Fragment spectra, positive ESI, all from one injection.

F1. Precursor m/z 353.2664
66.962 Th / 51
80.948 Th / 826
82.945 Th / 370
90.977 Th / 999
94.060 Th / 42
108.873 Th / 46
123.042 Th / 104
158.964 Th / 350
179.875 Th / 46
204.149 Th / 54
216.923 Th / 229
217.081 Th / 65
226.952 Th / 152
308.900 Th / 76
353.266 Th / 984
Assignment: The ion is C19H38NaO4+. Another ion of the same compound would help confirm this. Some main peaks are unassigned, so the spectrum may be mixed. RT 5.9 min.

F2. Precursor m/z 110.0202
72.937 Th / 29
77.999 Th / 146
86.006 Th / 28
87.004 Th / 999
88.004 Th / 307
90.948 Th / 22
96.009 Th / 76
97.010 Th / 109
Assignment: Reads as magnesium adduct ion (MgC2H4N3O+). Estimated probability 0.91. RT 5.7 min.

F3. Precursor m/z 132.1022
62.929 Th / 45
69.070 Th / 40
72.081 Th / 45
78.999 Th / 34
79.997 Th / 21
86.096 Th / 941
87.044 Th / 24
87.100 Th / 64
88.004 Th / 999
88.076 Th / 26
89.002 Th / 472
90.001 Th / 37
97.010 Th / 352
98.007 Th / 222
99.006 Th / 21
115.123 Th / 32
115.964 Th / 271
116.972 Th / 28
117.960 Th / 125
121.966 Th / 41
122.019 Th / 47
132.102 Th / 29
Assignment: Likely formula C6H13NO2 ([M+H]+, ion C6H14NO2+). Some main peaks are unassigned, so the spectrum may be mixed. RT 5.8 min.

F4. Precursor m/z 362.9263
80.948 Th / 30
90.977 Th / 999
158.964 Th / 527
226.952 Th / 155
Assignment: Reads as inorganic or metal-containing ion. Estimated probability 0.80. RT 5.9 min.

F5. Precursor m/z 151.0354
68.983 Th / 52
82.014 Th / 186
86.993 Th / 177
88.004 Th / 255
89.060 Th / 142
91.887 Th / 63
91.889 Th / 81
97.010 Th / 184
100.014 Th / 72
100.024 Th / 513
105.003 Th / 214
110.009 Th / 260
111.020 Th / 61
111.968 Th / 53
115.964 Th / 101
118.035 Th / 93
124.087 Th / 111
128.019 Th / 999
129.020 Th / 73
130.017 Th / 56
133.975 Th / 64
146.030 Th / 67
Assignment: Reads as magnesium adduct ion (MgC5H7N2O2+). This scan alone may not settle the call. Estimated probability 0.77. RT 5.9 min.

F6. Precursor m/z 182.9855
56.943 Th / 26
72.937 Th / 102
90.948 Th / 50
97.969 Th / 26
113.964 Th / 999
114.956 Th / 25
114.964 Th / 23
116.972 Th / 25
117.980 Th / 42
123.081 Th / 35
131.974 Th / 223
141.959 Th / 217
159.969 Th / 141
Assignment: Reads as inorganic or metal-containing ion. Estimated probability 0.80. RT 5.8 min.

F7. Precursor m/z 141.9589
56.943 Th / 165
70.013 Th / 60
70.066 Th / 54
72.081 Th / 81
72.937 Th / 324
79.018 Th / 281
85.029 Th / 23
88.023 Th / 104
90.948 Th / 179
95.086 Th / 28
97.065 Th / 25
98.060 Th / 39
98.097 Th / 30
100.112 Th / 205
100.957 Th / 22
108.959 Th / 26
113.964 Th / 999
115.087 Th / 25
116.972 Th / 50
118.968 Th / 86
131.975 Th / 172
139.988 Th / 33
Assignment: Reads as inorganic or metal-containing ion. Estimated probability 0.80. RT 5.7 min.

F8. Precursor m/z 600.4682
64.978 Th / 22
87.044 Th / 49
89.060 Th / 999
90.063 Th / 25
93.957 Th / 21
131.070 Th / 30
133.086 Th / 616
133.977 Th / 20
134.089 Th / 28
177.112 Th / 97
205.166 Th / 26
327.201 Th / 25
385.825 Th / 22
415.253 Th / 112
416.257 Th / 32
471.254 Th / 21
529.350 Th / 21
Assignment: [M+NH4]+ of C30H62O10; probably Polidocanol, CCCCCCCCCCCCOCCOCCOCCOCCOCCOCCOCCOCCOCCO or a near isomer. Class: Organooxygen compounds. Estimated probability 0.84. RT 5.9 min.
Candidates for C30H62O10 [M+NH4]+, with the chance of each: Polidocanol, CCCCCCCCCCCCOCCOCCOCCOCCOCCOCCOCCOCCOCCO, p=0.84; other, p=0.16
Annotated peaks: 415.253: C18H39O10+; 177.112: C8H17O4+; 133.086: C6H13O3+; 89.060: C4H9O2+; 87.044: C4H7O2+

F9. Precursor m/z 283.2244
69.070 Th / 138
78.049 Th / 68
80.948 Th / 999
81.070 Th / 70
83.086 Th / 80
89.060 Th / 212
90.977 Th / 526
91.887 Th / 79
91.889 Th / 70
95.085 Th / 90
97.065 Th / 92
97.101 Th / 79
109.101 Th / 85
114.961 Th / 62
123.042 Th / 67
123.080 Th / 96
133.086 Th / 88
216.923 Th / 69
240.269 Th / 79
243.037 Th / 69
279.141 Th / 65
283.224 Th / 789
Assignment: Reads as inorganic or metal-containing ion. This scan alone may not settle the call. Estimated probability 0.78. RT 5.8 min.

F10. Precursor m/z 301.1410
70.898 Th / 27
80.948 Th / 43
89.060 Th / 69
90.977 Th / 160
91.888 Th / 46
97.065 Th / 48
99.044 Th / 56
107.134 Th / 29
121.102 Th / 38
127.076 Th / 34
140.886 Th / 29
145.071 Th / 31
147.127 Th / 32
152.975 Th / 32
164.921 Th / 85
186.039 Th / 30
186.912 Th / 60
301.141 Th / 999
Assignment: Best ion formula, uncertain: C16H22NaO4+. This scan alone may not settle the call. RT 5.8 min.

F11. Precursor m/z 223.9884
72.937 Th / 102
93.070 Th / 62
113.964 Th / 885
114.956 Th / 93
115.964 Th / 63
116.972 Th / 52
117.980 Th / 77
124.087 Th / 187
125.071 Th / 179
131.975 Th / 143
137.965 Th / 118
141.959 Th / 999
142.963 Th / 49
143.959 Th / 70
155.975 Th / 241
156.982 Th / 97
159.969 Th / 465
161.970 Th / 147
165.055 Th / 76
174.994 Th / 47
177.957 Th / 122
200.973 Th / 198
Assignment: Reads as inorganic or metal-containing ion. Estimated probability 0.80. RT 5.9 min.

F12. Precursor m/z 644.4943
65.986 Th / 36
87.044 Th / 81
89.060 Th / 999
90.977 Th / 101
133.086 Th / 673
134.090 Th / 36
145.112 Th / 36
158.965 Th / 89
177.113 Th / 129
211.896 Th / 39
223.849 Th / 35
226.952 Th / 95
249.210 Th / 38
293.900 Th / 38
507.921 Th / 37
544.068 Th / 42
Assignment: [M+NH4]+ of C32H66O11; a weak lead is CCCCCCCCCCCCOCCOCCOCCOCCOCCOCCOCCOCCOCCOCCO or something close to it. Estimated probability 0.66. RT 5.9 min.
Candidates for C32H66O11 [M+NH4]+, with the chance of each: CCCCCCCCCCCCOCCOCCOCCOCCOCCOCCOCCOCCOCCOCCO, p=0.66; other, p=0.34
Annotated peaks: 177.113: C8H17O4+; 133.086: C6H13O3+; 89.060: C4H9O2+; 87.044: C4H7O2+

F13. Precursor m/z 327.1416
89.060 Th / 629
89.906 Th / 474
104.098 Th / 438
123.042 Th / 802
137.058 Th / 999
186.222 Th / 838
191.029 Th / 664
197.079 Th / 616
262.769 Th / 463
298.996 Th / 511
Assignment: Best ion formula, uncertain: C14H24NaO7+. RT 5.7 min.

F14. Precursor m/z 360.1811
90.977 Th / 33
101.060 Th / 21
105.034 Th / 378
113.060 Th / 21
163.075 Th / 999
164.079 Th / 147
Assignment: Tentatively Di(propylene glycol) dibenzoate, CC(COCC(C)OC(=O)c1ccccc1)OC(=O)c1ccccc1 (C20H22O5, [M+NH4]+). Class: Benzene and substituted derivatives. Estimated probability 0.63. RT 5.7 min.
Candidates for C20H22O5 [M+NH4]+, with the chance of each: Di(propylene glycol) dibenzoate, CC(COCC(C)OC(=O)c1ccccc1)OC(=O)c1ccccc1, p=0.63; 2-(2-benzoyloxypropoxy)propyl benzoate, CC(COC(=O)c1ccccc1)OCC(C)OC(=O)c1ccccc1, p=0.14; 2-(1-benzoyloxypropan-2-yloxy)propyl benzoate, CC(COC(=O)c1ccccc1)OC(C)COC(=O)c1ccccc1, p=0.06; 3-(3-benzoyloxypropoxy)propyl benzoate, O=C(OCCCOCCCOC(=O)c1ccccc1)c1ccccc1, p=0.04; other, p=0.13
Annotated peaks: 163.075: C10H11O2+; 105.034: C7H5O+

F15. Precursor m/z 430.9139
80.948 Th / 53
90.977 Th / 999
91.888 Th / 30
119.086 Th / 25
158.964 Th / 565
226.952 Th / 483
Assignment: Reads as salt cluster ion (C6H6O12Na7+). Estimated probability 0.84. RT 5.9 min.

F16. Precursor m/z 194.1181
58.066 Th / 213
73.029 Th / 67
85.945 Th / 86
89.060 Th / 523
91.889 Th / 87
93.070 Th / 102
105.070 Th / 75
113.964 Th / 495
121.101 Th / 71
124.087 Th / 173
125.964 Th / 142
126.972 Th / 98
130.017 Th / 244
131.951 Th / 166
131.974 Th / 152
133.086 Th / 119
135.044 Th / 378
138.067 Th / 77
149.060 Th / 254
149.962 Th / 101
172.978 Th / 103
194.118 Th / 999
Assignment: Best ion formula, uncertain: C11H16NO2+. RT 5.7 min.

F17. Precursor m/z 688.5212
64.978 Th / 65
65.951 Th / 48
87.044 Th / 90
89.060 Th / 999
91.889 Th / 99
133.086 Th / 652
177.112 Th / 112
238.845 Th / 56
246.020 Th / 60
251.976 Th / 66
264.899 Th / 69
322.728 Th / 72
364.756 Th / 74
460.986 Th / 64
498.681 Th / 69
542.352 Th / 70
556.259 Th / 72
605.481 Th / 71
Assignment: Likely formula C34H70O12 ([M+NH4]+, ion C34H74NO12+). This scan alone may not settle the call. Estimated probability 0.78. RT 5.9 min.
Candidates for C34H70O12 [M+NH4]+, with the chance of each: CCCCCCCCCCCCOCCOCCOCCOCCOCCOCCOCCOCCOCCOCCOCCO, p=0.36; other, p=0.64
Annotated peaks: 177.112: C8H17O4+; 133.086: C6H13O3+; 89.060: C4H9O2+; 87.044: C4H7O2+

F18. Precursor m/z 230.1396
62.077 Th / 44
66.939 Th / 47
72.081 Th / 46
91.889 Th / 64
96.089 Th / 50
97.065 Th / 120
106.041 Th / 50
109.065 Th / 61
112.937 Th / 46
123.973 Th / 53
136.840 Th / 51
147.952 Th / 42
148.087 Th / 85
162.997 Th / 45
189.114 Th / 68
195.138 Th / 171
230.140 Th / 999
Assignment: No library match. No confident formula. Small ions: 148.087 C8H10N3+, 109.065 C7H9O+, 97.065 C6H9O+, 72.081 C4H10N+. RT 5.6 min.

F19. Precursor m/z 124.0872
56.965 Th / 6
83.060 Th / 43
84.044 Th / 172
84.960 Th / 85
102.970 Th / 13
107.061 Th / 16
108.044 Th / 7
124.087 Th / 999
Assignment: Best ion formula, uncertain: C6H10N3+. RT 5.8 min.

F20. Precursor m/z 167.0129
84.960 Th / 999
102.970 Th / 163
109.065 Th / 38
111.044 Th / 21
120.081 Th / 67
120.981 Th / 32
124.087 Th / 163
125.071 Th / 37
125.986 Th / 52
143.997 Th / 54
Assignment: Reads as calcium adduct ion (CaC5H7N2O2+). Estimated probability 0.89. RT 5.8 min.

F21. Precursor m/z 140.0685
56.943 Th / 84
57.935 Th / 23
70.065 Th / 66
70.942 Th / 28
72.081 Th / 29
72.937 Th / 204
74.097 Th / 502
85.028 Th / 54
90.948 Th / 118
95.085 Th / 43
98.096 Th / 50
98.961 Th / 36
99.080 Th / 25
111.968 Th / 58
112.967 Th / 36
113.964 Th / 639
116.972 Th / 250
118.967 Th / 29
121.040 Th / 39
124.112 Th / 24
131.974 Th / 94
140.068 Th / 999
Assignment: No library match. No confident formula. Small ions: 70.065 C4H8N+. RT 5.8 min.

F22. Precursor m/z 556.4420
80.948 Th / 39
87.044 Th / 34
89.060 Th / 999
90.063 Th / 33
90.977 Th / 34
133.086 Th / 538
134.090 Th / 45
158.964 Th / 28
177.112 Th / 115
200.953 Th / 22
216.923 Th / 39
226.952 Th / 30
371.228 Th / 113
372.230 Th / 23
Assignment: [M+NH4]+ of C28H58O9; probably Octaethylene glycol monododecyl ether, CCCCCCCCCCCCOCCOCCOCCOCCOCCOCCOCCOCCO or a near isomer. Class: Organooxygen compounds. Estimated probability 0.73. RT 5.9 min.
Candidates for C28H58O9 [M+NH4]+, with the chance of each: Octaethylene glycol monododecyl ether, CCCCCCCCCCCCOCCOCCOCCOCCOCCOCCOCCOCCO, p=0.73; other, p=0.27
Annotated peaks: 371.228: C16H35O9+; 177.112: C8H17O4+; 133.086: C6H13O3+; 89.060: C4H9O2+

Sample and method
This injection: blank or medium control
